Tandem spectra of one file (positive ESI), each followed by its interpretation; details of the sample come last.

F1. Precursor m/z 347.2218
81.0699|240 C6H9+, 95.0854|169 C7H11+, 107.0855|254 C8H11+, 131.0856|177 C10H11+, 133.1012|193 C10H13+, 145.1012|303 C11H13+, 147.1168|254 C11H15+, 157.1010|208 C12H13+, 159.1167|468 C12H15+, 161.1323|229 C12H17+, 171.1167|186 C13H15+, 173.1324|196 C13H17+, 203.1068|266 C13H15O2+, 209.1325|194, 217.1221|170 C14H17O2+, 225.1273|214, 251.1789|210 C19H23+, 253.1945|168 C19H25+, 265.1988|239, 267.1737|178 C19H23O+, 283.1732|623, 311.1989|741 C21H27O2+, 312.2022|204, 313.1786|388 C20H25O3+, 329.1776|374, 329.2163|999, 330.2194|309, 331.1887|194 C20H27O4+
Annotation?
Likely formula C21H30O4 ([M+H]+, ion C21H31O4+). Confidence 0.82. Eluted at 2.9 min.

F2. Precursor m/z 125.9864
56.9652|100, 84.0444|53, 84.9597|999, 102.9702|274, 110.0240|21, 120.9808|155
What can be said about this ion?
Probably not a sample metabolite as such: calcium adduct ion, CaC3H4NO2+. Confidence 0.65. Eluted at 2.9 min.

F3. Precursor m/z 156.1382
53.9399|26, 55.0550|42 C4H7+, 56.0502|26, 57.0703|203 C4H9+, 67.0549|24, 69.0707|46 C5H9+, 72.0810|999 C4H10N+, 73.0843|53, 78.9980|41, 86.0965|65 C5H12N+, 93.0707|28, 97.0076|266, 97.0656|26, 102.0560|31, 106.9919|286, 110.0724|38, 112.0768|35, 112.1121|160 C7H14N+, 114.0559|24, 115.9641|52, 125.0026|761, 133.9764|31
Best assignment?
Likely formula C9H17NO ([M+H]+, ion C9H18NO+). Confidence 0.78. Eluted at 3.0 min.

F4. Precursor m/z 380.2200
81.0704|42 C6H9+, 86.0975|49, 95.0865|51 C7H11+, 105.0707|42 C8H9+, 107.0868|47, 119.0869|53, 124.0772|49, 126.0236|94, 137.0611|42, 147.1179|38, 257.1282|704, 258.1356|99, 259.1471|50, 281.1570|62, 283.1734|60, 285.1224|369 C16H17N2O3+, 286.1318|78, 299.1683|47, 301.1847|50, 303.1010|55, 303.1329|999 C16H19N2O4+, 304.1368|242, 345.1735|37, 345.2118|47, 346.2082|42, 347.1852|81, 363.1863|47, 364.2198|69
Identity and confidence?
Best ion formula, uncertain: C19H30N3O5+. A better scan would help confirm this. Confidence 0.70. Eluted at 3.1 min.

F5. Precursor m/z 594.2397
95.0854|50 C7H11+, 126.0220|979 C2H8NO3S+, 157.1010|71 C12H13+, 159.1167|59 C12H15+, 183.1169|67 C14H15+, 185.1324|64 C14H17+, 197.1325|70 C15H17+, 199.1481|111 C15H19+, 208.0637|504 C7H14NO4S+, 209.1323|141 C16H17+, 211.1483|69 C16H19+, 225.1635|83 C17H21+, 227.1427|229 C16H19O+, 229.1584|77 C16H21O+, 235.1477|179 C18H19+, 253.1581|160 C18H21O+, 317.2255|249 C24H29+, 318.2287|72, 335.2360|999 C24H31O+, 336.2394|280, 353.2469|192 C24H33O2+, 354.2503|54, 378.1730|50 C20H28NO4S+, 460.2514|427 C22H38NO9+, 461.2544|151, 478.2620|639 C22H40NO10+, 479.2652|224, 480.2640|53
Annotation?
Likely formula C26H43NO10S2 ([M+H]+, ion C26H44NO10S2+). Confidence 0.75. Eluted at 3.1 min.

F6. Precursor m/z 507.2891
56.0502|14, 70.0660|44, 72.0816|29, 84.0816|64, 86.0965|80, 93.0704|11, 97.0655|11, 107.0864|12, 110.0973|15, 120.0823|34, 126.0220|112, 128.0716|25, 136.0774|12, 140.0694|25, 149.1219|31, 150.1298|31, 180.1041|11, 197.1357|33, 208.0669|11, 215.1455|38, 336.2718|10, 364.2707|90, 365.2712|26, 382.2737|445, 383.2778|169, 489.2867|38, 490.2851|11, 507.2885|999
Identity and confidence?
By mass alone: 86.0965 C5H12N+, 84.0816 C5H10N+, 72.0816 C4H10N+, 70.0660 C4H8N+. Possible markers: 86.0965 (leucine or isoleucine immonium). Formula: undetermined. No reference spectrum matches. Eluted at 2.9 min.

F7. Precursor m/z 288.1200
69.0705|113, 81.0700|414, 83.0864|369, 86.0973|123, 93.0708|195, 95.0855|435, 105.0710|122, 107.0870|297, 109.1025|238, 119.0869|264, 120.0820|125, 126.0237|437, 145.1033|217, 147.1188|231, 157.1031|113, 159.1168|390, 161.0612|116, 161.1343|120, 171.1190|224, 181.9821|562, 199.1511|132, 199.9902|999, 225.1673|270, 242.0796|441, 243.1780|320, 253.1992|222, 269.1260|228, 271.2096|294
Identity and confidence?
Best ion formula, uncertain: C14H19NNaO4+. Some main peaks are unassigned, so the spectrum may be mixed. Eluted at 3.1 min.

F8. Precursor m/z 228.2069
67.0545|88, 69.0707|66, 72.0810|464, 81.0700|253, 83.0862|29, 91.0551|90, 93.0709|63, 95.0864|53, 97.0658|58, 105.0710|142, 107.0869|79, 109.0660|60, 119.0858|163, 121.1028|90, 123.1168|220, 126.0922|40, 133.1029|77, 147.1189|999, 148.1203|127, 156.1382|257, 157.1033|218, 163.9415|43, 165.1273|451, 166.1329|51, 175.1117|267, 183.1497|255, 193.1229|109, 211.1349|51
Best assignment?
Best ion formula, uncertain: C12H26N3O+. This spectrum alone may not be enough to confirm it. Eluted at 3.0 min.

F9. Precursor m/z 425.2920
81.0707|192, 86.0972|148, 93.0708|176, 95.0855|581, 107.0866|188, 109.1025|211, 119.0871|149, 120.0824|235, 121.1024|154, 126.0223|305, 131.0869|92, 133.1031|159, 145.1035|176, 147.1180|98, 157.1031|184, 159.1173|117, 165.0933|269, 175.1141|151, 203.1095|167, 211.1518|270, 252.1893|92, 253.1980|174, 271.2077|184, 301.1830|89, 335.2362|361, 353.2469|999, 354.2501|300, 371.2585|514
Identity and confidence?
By mass alone: 159.1173 C12H15+, 95.0855 C7H11+, 93.0708 C7H9+, 86.0972 C5H12N+, 81.0707 C6H9+. Formula: undetermined. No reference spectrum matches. Eluted at 3.1 min.

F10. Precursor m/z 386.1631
72.0810|85 C4H10N+, 81.0699|26, 107.0505|22, 109.0661|28, 121.0648|29, 126.0236|86, 137.0980|26, 147.0805|38, 149.0596|46 C9H9O2+, 165.0909|999 C10H13O2+, 166.0943|129, 180.1018|72 C10H14NO2+, 220.1330|137 C13H18NO2+, 221.1365|44, 234.0791|135 C9H16NO4S+, 237.1594|95, 238.1623|27, 243.1372|29, 261.1478|106 C16H21O3+, 269.1899|20, 275.1633|52 C17H23O3+, 315.1948|21, 333.2046|24
Annotation?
[M+H]+ of C18H27NO6S; best candidate, uncertain: alpha-CEHC taurine, Cc1c(C)c2c(c(C)c1O)CCC(C)(CCC(=O)NCCS(=O)(=O)O)O2. Confidence 0.65. Eluted at 3.0 min.
Candidates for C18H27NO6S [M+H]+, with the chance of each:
- alpha-CEHC taurine, Cc1c(C)c2c(c(C)c1O)CCC(C)(CCC(=O)NCCS(=O)(=O)O)O2 (65%)
- other (35%)

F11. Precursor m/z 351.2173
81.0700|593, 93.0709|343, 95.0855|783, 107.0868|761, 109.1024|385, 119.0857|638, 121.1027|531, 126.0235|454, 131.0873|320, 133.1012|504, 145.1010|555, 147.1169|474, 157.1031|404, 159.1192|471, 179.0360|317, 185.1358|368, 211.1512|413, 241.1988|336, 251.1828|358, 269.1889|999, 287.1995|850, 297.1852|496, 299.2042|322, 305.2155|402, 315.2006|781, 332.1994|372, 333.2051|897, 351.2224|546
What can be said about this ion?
Neutral losses: 3 H2O to 297.1852. By mass alone: 147.1169 C11H15+, 145.1010 C11H13+, 133.1012 C10H13+, 119.0857 C9H11+, 95.0855 C7H11+, 81.0700 C6H9+. Formula: undetermined. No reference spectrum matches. Eluted at 3.0 min.

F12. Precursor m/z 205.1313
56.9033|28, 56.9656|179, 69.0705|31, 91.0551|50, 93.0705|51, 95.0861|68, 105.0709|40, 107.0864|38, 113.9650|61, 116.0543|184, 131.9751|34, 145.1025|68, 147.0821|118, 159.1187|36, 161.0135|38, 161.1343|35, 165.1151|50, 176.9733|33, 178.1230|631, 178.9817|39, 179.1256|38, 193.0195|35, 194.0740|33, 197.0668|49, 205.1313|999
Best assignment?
Best ion formula, uncertain: C10H18N2NaO+. A better scan would help confirm this. Some main peaks are unassigned, so the spectrum may be mixed. Eluted at 3.0 min.

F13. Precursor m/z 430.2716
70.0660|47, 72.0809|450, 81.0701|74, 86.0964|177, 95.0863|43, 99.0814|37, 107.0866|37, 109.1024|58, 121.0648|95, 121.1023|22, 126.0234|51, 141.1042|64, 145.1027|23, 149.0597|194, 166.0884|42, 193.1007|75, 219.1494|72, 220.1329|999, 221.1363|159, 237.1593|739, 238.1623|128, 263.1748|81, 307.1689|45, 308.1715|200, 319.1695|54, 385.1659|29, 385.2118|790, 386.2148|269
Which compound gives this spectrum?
By mass alone: 86.0964 C5H12N+, 81.0701 C6H9+, 72.0809 C4H10N+. Possible markers: 86.0964 (leucine or isoleucine immonium). Formula: undetermined. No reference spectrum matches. Eluted at 3.1 min.

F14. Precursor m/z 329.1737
59.0495|54 C3H7O+, 81.0699|65 C6H9+, 95.0854|49 C7H11+, 105.0698|61 C8H9+, 119.0855|51 C9H11+, 121.1012|55 C9H13+, 131.0856|64 C10H11+, 145.1012|118 C11H13+, 147.1167|89 C11H15+, 157.1009|58 C12H13+, 159.0806|53 C11H11O+, 159.1166|117 C12H15+, 173.1325|65 C13H17+, 183.1169|67 C14H15+, 197.1326|54 C15H17+, 209.1324|109 C16H17+, 213.1273|67 C15H17O+, 223.1475|62 C17H19+, 265.1625|63, 265.1987|50, 267.1734|90 C19H23O+, 283.1732|67, 295.1686|62, 311.1675|51, 311.2050|142, 313.1789|84, 314.1500|72 C19H22O4+•, 329.1743|999 C20H25O4+ (precursor)
What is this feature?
Best ion formula, uncertain: C20H25O4+. A better scan would help confirm this. Confidence 0.67. Eluted at 2.9 min.
Candidates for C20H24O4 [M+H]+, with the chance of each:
- Crocetin, CC(C=CC=C(C)C(=O)O)=CC=CC=C(C)C=CC=C(C)C(=O)O (19%)
- other (81%)

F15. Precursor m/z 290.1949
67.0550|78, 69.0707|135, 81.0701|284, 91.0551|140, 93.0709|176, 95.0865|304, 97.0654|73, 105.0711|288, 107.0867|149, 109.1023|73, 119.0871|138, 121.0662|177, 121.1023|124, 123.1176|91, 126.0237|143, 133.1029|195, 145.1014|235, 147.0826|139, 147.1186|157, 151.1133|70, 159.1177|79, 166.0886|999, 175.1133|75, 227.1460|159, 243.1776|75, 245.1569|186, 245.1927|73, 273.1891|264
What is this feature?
By mass alone: 159.1177 C12H15+, 145.1014 C11H13+, 123.1176 C9H15+, 97.0654 C6H9O+, 95.0865 C7H11+, 93.0709 C7H9+, 91.0551 C7H7+, 81.0701 C6H9+, 69.0707 C5H9+, 67.0550 C5H7+. Formula: undetermined. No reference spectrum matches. Eluted at 3.1 min.

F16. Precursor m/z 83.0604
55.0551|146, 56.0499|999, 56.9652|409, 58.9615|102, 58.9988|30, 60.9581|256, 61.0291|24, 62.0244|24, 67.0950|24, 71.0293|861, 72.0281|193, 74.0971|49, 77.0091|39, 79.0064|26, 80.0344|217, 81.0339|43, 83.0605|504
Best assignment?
Composition C4H7N2+; not identified further. A better scan would help confirm this. Some main peaks are unassigned, so the spectrum may be mixed. Eluted at 3.1 min.

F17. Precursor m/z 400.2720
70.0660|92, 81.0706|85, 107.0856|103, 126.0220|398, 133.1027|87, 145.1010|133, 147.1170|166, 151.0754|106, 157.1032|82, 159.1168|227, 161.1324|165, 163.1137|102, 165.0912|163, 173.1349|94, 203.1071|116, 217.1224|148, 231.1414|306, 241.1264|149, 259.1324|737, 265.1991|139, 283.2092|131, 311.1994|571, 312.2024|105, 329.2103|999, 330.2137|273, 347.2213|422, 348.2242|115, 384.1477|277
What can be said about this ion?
By mass alone: 161.1324 C12H17+, 159.1168 C12H15+, 147.1170 C11H15+, 145.1010 C11H13+, 107.0856 C8H11+, 81.0706 C6H9+, 70.0660 C4H8N+. Formula: undetermined. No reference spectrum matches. Eluted at 3.0 min.

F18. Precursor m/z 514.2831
70.0655|93 C4H8N+, 86.0965|355 C5H12N+, 93.0708|76 C7H9+, 107.0868|76, 126.0220|999 C2H8NO3S+, 147.1187|80, 157.1007|87 C12H13+, 159.1189|110, 185.1328|104 C14H17+, 199.1513|137 C12H23S+, 208.0637|316 C7H14NO4S+, 209.1327|166 C16H17+, 211.1490|88 C16H19+, 225.1673|94 C14H25S+, 227.1427|206 C16H19O+, 235.1477|155 C18H19+, 253.1581|174 C18H21O+, 317.2258|218 C24H29+, 318.2337|81, 335.2361|722 C24H31O+, 336.2395|228, 337.2518|91 C24H33O+, 353.2470|206 C24H33O2+, 460.2504|287 C26H38NO4S+, 461.2643|109, 462.2667|129, 478.2626|357 C26H40NO5S+, 479.2655|121
Best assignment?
[M+H]+ of C26H43NO7S; best candidate, uncertain: 7-oxo-taurodeoxycholate, CC(CCC(=O)NCCS(=O)(=O)O)C1CCC2C3C(=O)CC4CC(O)CCC4(C)C3CC(O)C12C. Class: Steroids and steroid derivatives. Confidence 0.53. Eluted at 3.0 min.
Candidates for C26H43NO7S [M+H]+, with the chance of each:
- 7-oxo-taurodeoxycholate, CC(CCC(=O)NCCS(=O)(=O)O)C1CCC2C3C(=O)CC4CC(O)CCC4(C)C3CC(O)C12C (53%)
- other (47%)

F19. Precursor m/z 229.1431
67.0544|87 C5H7+, 69.0702|55 C5H9+, 72.0810|175, 79.0542|39, 81.0699|230 C6H9+, 91.0541|110 C7H7+, 93.0698|38, 95.0855|48 C7H11+, 97.0648|72 C6H9O+, 105.0698|158 C8H9+, 107.0854|75 C8H11+, 109.0650|39, 119.0856|150 C9H11+, 121.1012|120 C9H13+, 123.1168|201 C9H15+, 129.0703|37, 133.1013|56 C10H13+, 147.1168|999 C11H15+, 148.1201|143, 156.1382|75, 157.1011|182 C12H13+, 165.1273|420 C11H17O+, 166.1306|58, 175.1117|248 C12H15O+, 183.1512|50, 193.1225|115 C12H17O2+, 211.1326|57 C12H19O3+, 229.1429|872 C12H21O4+ (precursor)
Best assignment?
Probably FA 12:2;O2, C12H20O4, as [M+H]+. Confidence 0.77. Eluted at 2.9 min.

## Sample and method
Organism: Mus musculus
MS platform: Q Exactive
Run details: treatment: intermittent hypoxia and hypercapnia; material: feces; genotype: Ldlr knockout; method: RPLC positive mode Q Exactive; medium: high-fat diet; health: obstructive sleep apnea model; time: age 12.5 weeks
Project: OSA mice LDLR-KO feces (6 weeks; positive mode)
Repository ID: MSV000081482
